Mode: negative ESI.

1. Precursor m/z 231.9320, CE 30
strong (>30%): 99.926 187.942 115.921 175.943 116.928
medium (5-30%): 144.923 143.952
Likely inorganic or metal-containing ion. Confidence 0.80. It comes off at 11.2 min.

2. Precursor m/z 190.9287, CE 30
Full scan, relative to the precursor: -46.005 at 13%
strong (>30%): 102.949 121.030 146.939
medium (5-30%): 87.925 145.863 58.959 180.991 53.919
Likely inorganic or metal-containing ion. Confidence 0.80. It comes off at 11.1 min.

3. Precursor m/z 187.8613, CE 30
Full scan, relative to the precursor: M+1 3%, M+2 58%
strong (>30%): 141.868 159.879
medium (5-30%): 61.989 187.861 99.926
Likely inorganic or metal-containing ion. Confidence 0.80. It comes off at 11.2 min.

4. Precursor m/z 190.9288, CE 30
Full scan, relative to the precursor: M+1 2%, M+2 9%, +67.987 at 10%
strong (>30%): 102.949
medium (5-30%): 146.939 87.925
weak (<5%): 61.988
Likely inorganic or metal-containing ion. Confidence 0.80. It comes off at 10.8 min.

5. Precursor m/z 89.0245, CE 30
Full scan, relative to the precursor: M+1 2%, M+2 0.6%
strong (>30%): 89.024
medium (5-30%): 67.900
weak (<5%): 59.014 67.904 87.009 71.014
Ion C3H5O3-, likely [M-H]- of C3H6O3; structure open. It comes off at 11.0 min.

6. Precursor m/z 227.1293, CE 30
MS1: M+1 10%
strong (>30%): 183.139 [C11H19O2-]
medium (5-30%): 227.130 [C12H19O4- (precursor)] 165.129 [C11H17O-] 69.099 69.096 184.142
Ion C12H19O4-, likely [M-H]- of C12H20O4; structure open. This scan alone may not settle the call. Confidence 0.93. It comes off at 11.2 min.

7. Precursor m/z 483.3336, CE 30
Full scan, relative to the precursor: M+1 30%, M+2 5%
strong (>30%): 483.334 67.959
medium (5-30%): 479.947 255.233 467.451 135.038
Ion formula probably C27H47O7-. This scan alone may not settle the call. It comes off at 11.0 min.

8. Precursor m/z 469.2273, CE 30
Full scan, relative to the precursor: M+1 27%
strong (>30%): 469.227 [C24H37O7S- (precursor)] 96.960 [HO4S-] 61.988
medium (5-30%): 67.955
weak (<5%): 423.275
Ion formula C24H37O7S-; adduct and structure open. This scan alone may not settle the call. Confidence 0.90. It comes off at 11.2 min.

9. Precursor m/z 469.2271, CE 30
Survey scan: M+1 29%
strong (>30%): 469.227 [C24H37O7S- (precursor)] 96.960 [HO4S-]
weak (<5%): 61.988 423.277
Ion C24H37O7S-, likely [M-H]- of C24H38O7S; structure open. Confidence 0.79. It comes off at 10.9 min.

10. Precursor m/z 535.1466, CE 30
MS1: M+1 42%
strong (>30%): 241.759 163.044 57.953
Ion formula probably C25H27O13-. This scan alone may not settle the call. It comes off at 11.2 min.

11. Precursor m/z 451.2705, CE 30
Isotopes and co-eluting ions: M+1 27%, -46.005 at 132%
strong (>30%): 405.264 [C24H37O5-] 68.030
medium (5-30%): 406.269 379.235 89.024 [C3H5O3-] 419.107 448.213
weak (<5%): 379.958 293.687 420.718 228.766 171.099
Ion formula C25H39O7-; adduct and structure open. This scan alone may not settle the call. Confidence 0.95. It comes off at 11.4 min.

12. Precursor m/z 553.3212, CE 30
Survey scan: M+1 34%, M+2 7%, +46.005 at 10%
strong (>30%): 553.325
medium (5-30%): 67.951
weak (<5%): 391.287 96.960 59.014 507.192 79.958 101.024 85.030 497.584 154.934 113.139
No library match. Formula: undetermined. It comes off at 11.3 min.

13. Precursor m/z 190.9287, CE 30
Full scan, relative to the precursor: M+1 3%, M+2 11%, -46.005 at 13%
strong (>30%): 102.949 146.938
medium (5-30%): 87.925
Likely inorganic or metal-containing ion. Confidence 0.80. It comes off at 11.3 min.

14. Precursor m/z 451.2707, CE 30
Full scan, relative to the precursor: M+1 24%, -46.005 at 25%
strong (>30%): 405.265 [C24H37O5-]
medium (5-30%): 154.062 406.268
Ion formula C25H39O7-; adduct and structure open. Class: Steroids and steroid derivatives. This scan alone may not settle the call. Confidence 0.98. It comes off at 10.9 min.

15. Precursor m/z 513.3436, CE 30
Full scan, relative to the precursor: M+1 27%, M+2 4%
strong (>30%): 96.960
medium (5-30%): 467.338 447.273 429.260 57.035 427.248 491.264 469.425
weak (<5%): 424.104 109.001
Ion formula probably C28H49O8-. It comes off at 11.2 min.

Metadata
Mass spectrometer: Thermo Scientific Q Exactive Plus
